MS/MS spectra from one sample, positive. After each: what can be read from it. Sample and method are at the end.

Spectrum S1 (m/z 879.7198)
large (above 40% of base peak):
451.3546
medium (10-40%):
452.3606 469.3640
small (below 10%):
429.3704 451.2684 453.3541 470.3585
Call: Best ion formula, uncertain: C58H96NaO4+. Retention time: 519 s.
Fragment ions: 453.3541 = C34H45+

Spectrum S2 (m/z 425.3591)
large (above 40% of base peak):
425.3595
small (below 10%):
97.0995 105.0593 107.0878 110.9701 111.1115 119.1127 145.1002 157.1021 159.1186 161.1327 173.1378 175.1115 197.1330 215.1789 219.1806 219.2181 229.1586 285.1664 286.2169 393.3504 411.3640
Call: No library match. No confident formula. Small ions: 161.1327 C12H17+. Retention time: 520 s.

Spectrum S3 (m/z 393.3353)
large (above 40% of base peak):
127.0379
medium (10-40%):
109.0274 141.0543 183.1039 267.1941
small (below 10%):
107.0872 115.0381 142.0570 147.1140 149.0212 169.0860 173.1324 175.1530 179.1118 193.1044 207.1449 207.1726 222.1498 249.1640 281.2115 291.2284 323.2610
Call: Best ion formula, uncertain: C25H45O3+. Retention time: 531 s.
Fragment ions: 109.0274 = C6H5O2+; 115.0381 = C5H7O3+; 127.0379 = C6H7O3+; 141.0543 = C7H9O3+; 169.0860 = C9H13O3+; 173.1324 = C13H17+; 207.1726 = C14H23O+ (loss of C11H22O2); 267.1941 = C16H27O3+ (loss of C9H18); 281.2115 = C17H29O3+ (loss of C8H16)

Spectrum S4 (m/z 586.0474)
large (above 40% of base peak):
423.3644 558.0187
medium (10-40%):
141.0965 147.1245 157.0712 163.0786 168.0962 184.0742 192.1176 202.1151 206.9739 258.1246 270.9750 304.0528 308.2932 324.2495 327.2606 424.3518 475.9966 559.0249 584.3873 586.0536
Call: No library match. No confident formula. Losses from the precursor: C2H4 to 558.0187. Small ions: 147.1245 C5H15N4O+. Retention time: 537 s.

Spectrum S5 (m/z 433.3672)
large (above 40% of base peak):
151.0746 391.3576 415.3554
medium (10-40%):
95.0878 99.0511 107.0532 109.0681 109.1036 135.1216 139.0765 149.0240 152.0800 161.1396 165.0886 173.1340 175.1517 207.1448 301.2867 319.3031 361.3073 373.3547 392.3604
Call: Best ion formula, uncertain: C28H49O3+. Much of the strong signal is not assigned to this ion. Retention time: 538 s.

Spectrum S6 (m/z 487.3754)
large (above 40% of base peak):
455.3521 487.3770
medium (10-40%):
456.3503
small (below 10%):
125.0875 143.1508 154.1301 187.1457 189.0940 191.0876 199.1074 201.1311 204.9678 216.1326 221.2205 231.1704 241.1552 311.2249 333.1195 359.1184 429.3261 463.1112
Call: Best ion formula, uncertain: C31H51O4+. A better scan would help confirm this. Retention time: 548 s.
Fragment ions: 455.3521 = C30H47O3+ (loss of CH4O); 487.3770 = C31H51O4+ precursor

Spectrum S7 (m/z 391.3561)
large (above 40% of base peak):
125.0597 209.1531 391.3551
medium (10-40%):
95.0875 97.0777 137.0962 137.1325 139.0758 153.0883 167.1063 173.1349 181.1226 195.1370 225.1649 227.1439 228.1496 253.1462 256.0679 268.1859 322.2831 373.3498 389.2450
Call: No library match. Tentative formulas, best first: C26H47O2+ (score 0.32, explains 42%). Small ions: 137.1325 C10H17+. Retention time: 548 s.

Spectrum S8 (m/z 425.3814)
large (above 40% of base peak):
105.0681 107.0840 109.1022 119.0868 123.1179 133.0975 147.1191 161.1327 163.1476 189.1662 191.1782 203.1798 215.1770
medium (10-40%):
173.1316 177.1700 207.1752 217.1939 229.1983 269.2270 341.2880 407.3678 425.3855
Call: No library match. Tentative formulas, best first: C27H53OS+ (score 0.09, explains 75%). Small ions: 163.1476 C12H19+, 161.1327 C12H17+, 123.1179 C9H15+, 109.1022 C8H13+. Retention time: 560 s.

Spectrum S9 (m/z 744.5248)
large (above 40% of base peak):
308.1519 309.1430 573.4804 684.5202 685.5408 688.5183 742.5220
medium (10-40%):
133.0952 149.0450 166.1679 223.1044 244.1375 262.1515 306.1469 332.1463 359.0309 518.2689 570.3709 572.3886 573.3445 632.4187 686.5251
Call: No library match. No confident formula. Retention time: 564 s.

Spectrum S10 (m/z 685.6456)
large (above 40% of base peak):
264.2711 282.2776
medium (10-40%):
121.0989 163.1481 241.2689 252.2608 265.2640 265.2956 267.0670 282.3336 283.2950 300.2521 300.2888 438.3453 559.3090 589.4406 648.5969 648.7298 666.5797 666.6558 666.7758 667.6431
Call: Best ion formula, uncertain: C42H86NO5+. What was isolated is the M+1 isotope of that ion. Retention time: 569 s.

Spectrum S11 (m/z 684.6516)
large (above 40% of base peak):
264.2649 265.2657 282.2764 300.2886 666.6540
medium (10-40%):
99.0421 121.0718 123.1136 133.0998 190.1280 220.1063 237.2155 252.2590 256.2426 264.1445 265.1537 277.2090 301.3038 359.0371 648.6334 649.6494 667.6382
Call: Best ion formula, uncertain: C42H86NO5+. Much of the strong signal is not assigned to this ion. Retention time: 571 s.

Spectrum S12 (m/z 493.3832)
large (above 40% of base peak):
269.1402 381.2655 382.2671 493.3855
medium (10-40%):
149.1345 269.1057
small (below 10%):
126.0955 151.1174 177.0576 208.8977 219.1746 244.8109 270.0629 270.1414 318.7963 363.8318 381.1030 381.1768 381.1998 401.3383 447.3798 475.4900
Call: Best ion formula, uncertain: C28H54NaO5+. A better scan would help confirm this. Retention time: 573 s.

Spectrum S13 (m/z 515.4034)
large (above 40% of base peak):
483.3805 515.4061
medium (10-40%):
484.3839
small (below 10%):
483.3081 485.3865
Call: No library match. Tentative formulas, best first: C28H55N2O6+ (score 0.15, explains 83%). Retention time: 576 s.

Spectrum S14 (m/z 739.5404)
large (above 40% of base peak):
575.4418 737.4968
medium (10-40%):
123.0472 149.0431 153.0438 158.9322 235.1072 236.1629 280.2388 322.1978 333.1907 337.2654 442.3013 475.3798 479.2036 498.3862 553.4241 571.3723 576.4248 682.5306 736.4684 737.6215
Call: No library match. No confident formula. Retention time: 578 s.

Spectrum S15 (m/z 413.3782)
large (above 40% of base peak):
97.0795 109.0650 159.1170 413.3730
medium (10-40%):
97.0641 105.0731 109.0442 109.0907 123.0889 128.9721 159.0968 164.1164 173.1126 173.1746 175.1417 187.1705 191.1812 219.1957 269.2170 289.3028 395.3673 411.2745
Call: Best ion formula, uncertain: C29H49O+. Much of the strong signal is not assigned to this ion. Retention time: 593 s.

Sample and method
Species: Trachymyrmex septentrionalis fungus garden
Acquired on: maXis
Preparation in this study: Fungus garden extracted with DCM:MeOH 2:1; UPLC on Kinetex 1.7 um C18 column (50x2.1 mm) with maXis Q-TOF (Bruker) ESI MS/MS.
Study design: Fungus gardens of the ant Trachymyrmex septentrionalis were extracted and profiled by LC-MS/MS for metabolomics. Samples are numbered fungus garden extracts with no explicit treatment groups, alongside methanol blanks and standard mixes.
Material: fungus garden
Extract: DCM:MeOH 2:1
Method: C18 UHPLC, maXis Q-TOF ESI
Title: 20180213 NSF FGA metadata MassIVE
Accession: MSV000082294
